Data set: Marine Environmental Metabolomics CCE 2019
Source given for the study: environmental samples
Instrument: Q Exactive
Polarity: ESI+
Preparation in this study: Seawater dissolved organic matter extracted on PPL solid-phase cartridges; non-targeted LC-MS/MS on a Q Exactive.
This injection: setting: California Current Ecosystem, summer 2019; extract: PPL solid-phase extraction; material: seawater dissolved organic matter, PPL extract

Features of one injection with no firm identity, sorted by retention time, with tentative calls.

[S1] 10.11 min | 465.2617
311.2585[999] [C19H35O3+]
155.0104[413] [C3H8O5P+]
95.0862[347] [C7H11+]
121.1017[289] [C9H13+]
107.0861[287] [C8H11+]
81.0705[245] [C6H9+]
109.1019[196] [C8H13+]
135.1173[187] [C10H15+]
93.0705[172] [C7H9+]
119.0861[160] [C9H11+]
Result: Tentative composition C22H42O8P+. This scan alone may not settle the call. Confidence 0.79.

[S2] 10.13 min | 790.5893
117.0915[999] [C6H13O2+]
175.1329[535] [C9H19O3+]
115.0759[323] [C6H11O2+]
99.0809[135] [C6H11O+]
233.1751[125] [C12H25O4+]
184.0736[107] [C9H12O4+•]
101.0965[86] [C6H13O+]
87.0446[86] [C4H7O2+]
97.0655[73] [C6H9O+]
107.0863[59] [C8H11+]
Result: Likely CC(O)COC(C)COC(C)COC(C)COC(C)COC(C)COC(C)COC(C)COC(C)COC(C)COC(C)COC(C)COC(C)CO (C39H80O14, [M+NH4]+). Class: Organooxygen compounds. Confidence 0.74.
Structure candidates for C39H80O14 [M+NH4]+, most likely first: CC(O)COC(C)COC(C)COC(C)COC(C)COC(C)COC(C)COC(C)COC(C)COC(C)COC(C)COC(C)COC(C)CO 0.74; something else 0.26

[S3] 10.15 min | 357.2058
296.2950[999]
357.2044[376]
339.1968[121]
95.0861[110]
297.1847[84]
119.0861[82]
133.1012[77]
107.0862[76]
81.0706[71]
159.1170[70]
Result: Ion formula C22H29O4+; adduct and structure open. Some main peaks are unassigned, so the spectrum may be mixed.

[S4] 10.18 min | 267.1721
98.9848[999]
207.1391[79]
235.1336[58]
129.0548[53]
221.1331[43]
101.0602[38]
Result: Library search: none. Ranked ion formulas (unconfirmed): C12H28O4P+ (66% of fragment height). The first would be C12H27O4P as [M+H]+. By mass alone: 129.0548 C6H9O3+.

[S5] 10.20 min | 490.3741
104.1075[999] [C5H14NO+]
490.3751[910] [precursor]
132.1023[214] [C6H14NO2+]
95.0863[128] [C7H11+]
107.0859[120] [C8H11+]
119.0861[96] [C9H11+]
109.1017[89] [C8H13+]
95.0496[86] [C6H7O+]
145.1016[76]
178.1080[74] [C7H16NO4+]
Result: Tentatively LDGCC 16:0, CCCCCCCCCCCCCCCC(=O)OCC(O)COC(OCC[N+](C)(C)C)C(=O)[O-] or a related isomer (C26H51NO7, [M+H]+). Confidence 0.67.
Structure candidates for C26H51NO7 [M+H]+, most likely first: LDGCC 16:0, CCCCCCCCCCCCCCCC(=O)OCC(O)COC(OCC[N+](C)(C)C)C(=O)[O-] 0.67; something else 0.33

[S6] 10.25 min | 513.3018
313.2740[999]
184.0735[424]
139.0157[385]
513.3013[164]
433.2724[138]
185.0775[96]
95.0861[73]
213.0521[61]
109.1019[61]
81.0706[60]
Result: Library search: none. No formula scored well. By mass alone: 109.1019 C8H13+, 95.0861 C7H11+, 81.0706 C6H9+.

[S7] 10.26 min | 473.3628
473.3630[999] [precursor]
277.1798[310]
107.0861[156] [C8H11+]
109.1016[151] [C8H13+]
95.0862[137] [C7H11+]
81.0707[114] [C6H9+]
121.1016[100] [C9H13+]
135.1170[95] [C10H15+]
119.0860[95] [C9H11+]
159.1172[94] [C12H15+]
Result: Ion formula C30H49O4+; adduct and structure open. Confidence 1.00.

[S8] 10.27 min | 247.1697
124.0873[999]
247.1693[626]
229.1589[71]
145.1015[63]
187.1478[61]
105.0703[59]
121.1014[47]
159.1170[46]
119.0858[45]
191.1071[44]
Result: Ion formula C16H23O2+; adduct and structure open.

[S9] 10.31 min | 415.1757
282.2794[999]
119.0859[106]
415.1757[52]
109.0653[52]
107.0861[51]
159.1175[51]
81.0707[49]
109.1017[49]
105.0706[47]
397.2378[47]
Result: Tentative composition C23H27O7+. This scan alone may not settle the call. Some main peaks are unassigned, so the spectrum may be mixed.

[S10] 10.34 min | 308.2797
151.0967[999] [C6H15O4+]
89.0603[773]
133.0862[181]
85.1018[146] [C6H13+]
95.0861[86] [C7H11+]
81.0706[63] [C6H9+]
109.1017[58] [C8H13+]
83.0860[56] [C6H11+]
291.2528[52]
107.0707[51] [C4H11O3+]
Result: Tentatively 2-[2-(2-decoxyethoxy)ethoxy]ethanol, CCCCCCCCCCOCCOCCOCCO or a related isomer (C16H34O4, [M+NH4]+). Class: Organooxygen compounds. Confidence 0.53.
Structure candidates for C16H34O4 [M+NH4]+, most likely first: 2-[2-(2-decoxyethoxy)ethoxy]ethanol, CCCCCCCCCCOCCOCCOCCO 0.53; 2-[2-[2-(8-methylnonoxy)ethoxy]ethoxy]ethanol, CC(C)CCCCCCCOCCOCCOCCO 0.11; something else 0.36

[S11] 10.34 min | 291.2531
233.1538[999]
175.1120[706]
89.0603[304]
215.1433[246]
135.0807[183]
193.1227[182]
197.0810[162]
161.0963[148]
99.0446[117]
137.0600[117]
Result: Ion C16H35O4+, likely [M+H]+ of C16H34O4; structure open. Some main peaks are unassigned, so the spectrum may be mixed.

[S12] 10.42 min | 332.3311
332.3312[999] [precursor]
91.0548[429] [C7H7+]
240.2686[273]
Result: [M]+ of C23H42N: Benzyl-dimethyl-tetradecylammonium, CCCCCCCCCCCCCC[N+](C)(C)Cc1ccccc1, or an isomer much like it. Class: Benzene and substituted derivatives. Confidence 0.97.
Structure candidates for C23H42N [M]+, most likely first: Benzyl-dimethyl-tetradecylammonium, CCCCCCCCCCCCCC[N+](C)(C)Cc1ccccc1 0.97; something else 0.03

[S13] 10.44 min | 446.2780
349.2952[999] [C19H41O5+]
89.0604[822] [C4H9O2+]
195.1230[361] [C8H19O5+]
133.0862[346] [C6H13O3+]
85.1018[131] [C6H13+]
177.1124[108] [C8H17O4+]
151.0965[63] [C6H15O4+]
243.2323[56] [C15H31O2+]
107.0706[44] [C4H11O3+]
Result: Tentatively CCCCCCCCCCCOCCOCCOCCOCCOS(=O)(=O)O or a related isomer (C19H40O8S, [M+NH4]+). Class: Organic sulfuric acids and derivatives. Confidence 0.60.
Structure candidates for C19H40O8S [M+NH4]+, most likely first: CCCCCCCCCCCOCCOCCOCCOCCOS(=O)(=O)O 0.60; something else 0.40

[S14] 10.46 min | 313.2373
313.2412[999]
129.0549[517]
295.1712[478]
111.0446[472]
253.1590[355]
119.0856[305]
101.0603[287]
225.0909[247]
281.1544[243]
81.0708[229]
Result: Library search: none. No formula scored well. By mass alone: 129.0549 C6H9O3+, 111.0446 C6H7O2+, 101.0603 C5H9O2+, 81.0708 C6H9+.

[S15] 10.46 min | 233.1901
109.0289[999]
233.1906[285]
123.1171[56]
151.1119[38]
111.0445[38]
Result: Ion formula C16H25O+; adduct and structure open. Some main peaks are unassigned, so the spectrum may be mixed.

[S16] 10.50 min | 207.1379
207.1382[999] [precursor]
151.0288[118]
178.0990[104] [C11H14O2+•]
165.0909[80] [C10H13O2+]
165.1278[59] [C11H17O+]
151.0756[49] [C9H11O2+]
165.1136[41]
123.0807[39] [C8H11O+]
163.0755[36] [C10H11O2+]
150.0268[29]
Result: Ion formula C13H19O2+; adduct and structure open. Confidence 0.99.

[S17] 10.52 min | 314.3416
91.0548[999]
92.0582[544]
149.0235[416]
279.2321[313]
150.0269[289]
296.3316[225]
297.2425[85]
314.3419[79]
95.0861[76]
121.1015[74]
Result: Ion C20H44NO+, likely [M+H]+ of C20H43NO; structure open. Some main peaks are unassigned, so the spectrum may be mixed.

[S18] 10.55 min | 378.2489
129.0185[999] [C5H5O4+]
185.0810[613] [C9H13O4+]
259.1541[116]
127.0755[69] [C7H11O2+]
157.0133[66] [C6H5O5+]
111.0081[51] [C5H3O3+]
297.2055[46]
139.0027[45]
113.0603[42] [C6H9O2+]
95.0861[33]
Result: [M+NH4]+ of C18H32O7; best candidate, uncertain: Tributyl citrate, CCCCOC(=O)CC(O)(CC(=O)OCCCC)C(=O)OCCCC. Class: Carboxylic acids and derivatives. Confidence 0.58.
Structure candidates for C18H32O7 [M+NH4]+, most likely first: Tributyl citrate, CCCCOC(=O)CC(O)(CC(=O)OCCCC)C(=O)OCCCC 0.58; tris(2-methylpropyl) 2-hydroxypropane-1,2,3-tricarboxylate, CC(C)COC(=O)CC(O)(CC(=O)OCC(C)C)C(=O)OCC(C)C 0.10; CCCCOC(=O)CC(O)(CC(=O)OCC(C)C)C(=O)OCC(C)C 0.04; something else 0.28

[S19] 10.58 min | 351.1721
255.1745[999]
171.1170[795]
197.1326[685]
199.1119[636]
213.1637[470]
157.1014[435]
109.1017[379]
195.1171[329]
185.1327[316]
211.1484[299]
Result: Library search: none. Ranked ion formulas (unconfirmed): C19H28O4P+ (86% of fragment height). By mass alone: 171.1170 C13H15+, 109.1017 C8H13+.

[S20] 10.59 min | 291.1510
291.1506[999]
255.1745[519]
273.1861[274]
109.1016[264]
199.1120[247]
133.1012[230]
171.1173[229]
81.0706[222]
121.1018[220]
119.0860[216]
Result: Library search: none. No formula scored well. Precursor loses HCl to 255.1745. By mass alone: 171.1173 C13H15+, 133.1012 C10H13+, 121.1018 C9H13+, 119.0860 C9H11+, 109.1016 C8H13+, 81.0706 C6H9+.

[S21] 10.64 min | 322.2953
89.0603[999]
151.0966[644] [C6H15O4+]
133.0861[247]
85.1018[189] [C6H13+]
305.2688[147] [C17H37O4+]
107.0707[57] [C4H11O3+]
Result: Tentatively 2-[2-(2-undecoxyethoxy)ethoxy]ethanol, CCCCCCCCCCCOCCOCCOCCO or a related isomer (C17H36O4, [M+NH4]+). Confidence 0.69.
Structure candidates for C17H36O4 [M+NH4]+, most likely first: 2-[2-(2-undecoxyethoxy)ethoxy]ethanol, CCCCCCCCCCCOCCOCCOCCO 0.69; 2-[2-[2-(9-methyldecoxy)ethoxy]ethoxy]ethanol, CC(C)CCCCCCCCOCCOCCOCCO 0.07; something else 0.24

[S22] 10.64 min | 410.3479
89.0603[999]
133.0862[598]
393.3212[325]
239.1490[290] [C10H23O6+]
85.1018[171] [C6H13+]
177.1123[123]
243.2320[54]
151.0967[47] [C6H15O4+]
195.1230[44] [C8H19O5+]
97.1017[39]
Result: Tentatively 2-[2-[2-[2-(2-undecoxyethoxy)ethoxy]ethoxy]ethoxy]ethanol, CCCCCCCCCCCOCCOCCOCCOCCOCCO or a related isomer (C21H44O6, [M+NH4]+). Confidence 0.66.
Structure candidates for C21H44O6 [M+NH4]+, most likely first: 2-[2-[2-[2-(2-undecoxyethoxy)ethoxy]ethoxy]ethoxy]ethanol, CCCCCCCCCCCOCCOCCOCCOCCOCCO 0.66; CC(C)CCCCCCCCOCCOCCOCCOCCOCCO 0.05; something else 0.29

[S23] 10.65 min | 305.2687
89.0603[999]
151.0966[296] [C6H15O4+]
133.0861[184]
85.1018[180] [C6H13+]
107.0707[50] [C4H11O3+]
Result: [M+H]+ of C17H36O4; probably 2-[2-(2-undecoxyethoxy)ethoxy]ethanol, CCCCCCCCCCCOCCOCCOCCO or a near isomer. Class: Organooxygen compounds. Confidence 0.71.
Structure candidates for C17H36O4 [M+H]+, most likely first: 2-[2-(2-undecoxyethoxy)ethoxy]ethanol, CCCCCCCCCCCOCCOCCOCCO 0.71; 2-[2-[2-(8-methyldecoxy)ethoxy]ethoxy]ethanol, CCC(C)CCCCCCCOCCOCCOCCO 0.03; something else 0.26

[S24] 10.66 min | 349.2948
89.0603[999]
133.0862[408]
195.1231[224] [C8H19O5+]
85.1017[172] [C6H13+]
109.1018[101] [C8H13+]
177.1125[77]
107.0860[75] [C8H11+]
121.1013[70] [C9H13+]
107.0707[68] [C4H11O3+]
95.0860[68] [C7H11+]
Result: Tentatively 2-[2-[2-(2-undecoxyethoxy)ethoxy]ethoxy]ethanol, CCCCCCCCCCCOCCOCCOCCOCCO or a related isomer (C19H40O5, [M+H]+). Confidence 0.53.
Structure candidates for C19H40O5 [M+H]+, most likely first: 2-[2-[2-(2-undecoxyethoxy)ethoxy]ethoxy]ethanol, CCCCCCCCCCCOCCOCCOCCOCCO 0.53; 2-[2-[2-[2-(3-methyldecoxy)ethoxy]ethoxy]ethoxy]ethanol, CCCCCCCC(C)CCOCCOCCOCCOCCO 0.05; something else 0.42

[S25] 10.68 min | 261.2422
89.0603[999]
107.0707[723] [C4H11O3+]
85.1017[279] [C6H13+]
173.1331[58]
243.1747[56]
159.1169[53]
201.1648[51]
147.1169[43]
133.1014[41]
131.0861[39]
Result: Tentatively 2-(2-undecoxyethoxy)ethanol, CCCCCCCCCCCOCCOCCO or a related isomer (C15H32O3, [M+H]+). Class: Organooxygen compounds. Confidence 0.69.
Structure candidates for C15H32O3 [M+H]+, most likely first: 2-(2-undecoxyethoxy)ethanol, CCCCCCCCCCCOCCOCCO 0.69; something else 0.31

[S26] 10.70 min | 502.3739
89.0603[999]
133.0861[722]
121.0651[547] [C8H9O+]
359.2065[499]
165.0911[439] [C10H13O2+]
291.2318[425]
485.3475[282]
247.2055[246]
85.1017[180] [C6H13+]
93.0705[168] [C7H9+]
Result: Tentatively CCCCCCCCCc1ccc(OCCOCCOCCOCCOCCOCCO)cc1 or a related isomer (C27H48O7, [M+NH4]+). Class: Benzene and substituted derivatives. Confidence 0.51.
Structure candidates for C27H48O7 [M+NH4]+, most likely first: CCCCCCC(C)(C)c1ccc(OCCOCCOCCOCCOCCOCCO)cc1 0.21; CCCCCCCCCc1ccc(OCCOCCOCCOCCOCCOCCO)cc1 0.14; something else 0.65

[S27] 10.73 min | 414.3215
271.1540[999]
121.0651[955] [C8H9O+]
165.0911[568] [C10H13O2+]
89.0603[553]
133.0861[282]
85.1019[184] [C6H13+]
93.0704[156] [C7H9+]
209.1170[152]
147.0809[108] [C10H11O+]
95.0861[92] [C7H11+]
Result: Ion formula C23H44NO5+; adduct and structure open. Confidence 1.00.

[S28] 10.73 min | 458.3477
121.0651[999] [C8H9O+]
89.0603[809]
315.1802[739]
133.0862[537]
165.0911[535] [C10H13O2+]
209.1174[230] [C12H17O3+]
93.0703[202] [C7H9+]
135.0812[189] [C9H11O+]
109.1016[180] [C8H13+]
85.1019[173] [C6H13+]
Result: Tentatively CCCCCCCCCc1ccc(OCCOCCOCCOCCOCCO)cc1 or a related isomer (C25H44O6, [M+NH4]+). Confidence 0.51.
Structure candidates for C25H44O6 [M+NH4]+, most likely first: CCCCCCC(C)(C)c1ccc(OCCOCCOCCOCCOCCO)cc1 0.28; CCCCCCCCCc1ccc(OCCOCCOCCOCCOCCO)cc1 0.14; something else 0.58

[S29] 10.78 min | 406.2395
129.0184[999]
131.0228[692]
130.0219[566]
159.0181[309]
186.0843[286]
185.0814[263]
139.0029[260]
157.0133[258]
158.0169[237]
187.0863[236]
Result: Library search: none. No formula scored well.

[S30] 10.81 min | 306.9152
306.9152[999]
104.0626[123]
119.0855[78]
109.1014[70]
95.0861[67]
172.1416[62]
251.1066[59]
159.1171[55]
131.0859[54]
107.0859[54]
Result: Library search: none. No formula scored well. By mass alone: 95.0861 C7H11+.
